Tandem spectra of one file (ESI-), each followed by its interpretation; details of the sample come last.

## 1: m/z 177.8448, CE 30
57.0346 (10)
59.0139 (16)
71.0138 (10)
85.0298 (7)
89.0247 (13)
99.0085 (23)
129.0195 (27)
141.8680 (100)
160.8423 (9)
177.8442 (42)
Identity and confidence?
Precursor loses HCl to 141.8680. Eluted at 8.0 min.

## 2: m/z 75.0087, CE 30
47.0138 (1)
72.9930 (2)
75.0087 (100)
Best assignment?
The ion is C2H3O3-. May be an in-source fragment. Eluted at 8.0 min.

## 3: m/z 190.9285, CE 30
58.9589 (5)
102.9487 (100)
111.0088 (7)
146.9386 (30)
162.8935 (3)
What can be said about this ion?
Reads as inorganic or metal-containing ion. (p = 0.80). Eluted at 8.0 min.

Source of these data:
Organism or sample type: Lacticaseibacillus casei
Instrument: Thermo Orbitrap Exploris 120
Genotype: wild type
Medium: MRS
Time: 2 hours
Material: bacterial cells
Treatment: hydrogen peroxide oxidative stress
Method: negative ion mode, reversed phase
Dose: 1.5 mM
Study: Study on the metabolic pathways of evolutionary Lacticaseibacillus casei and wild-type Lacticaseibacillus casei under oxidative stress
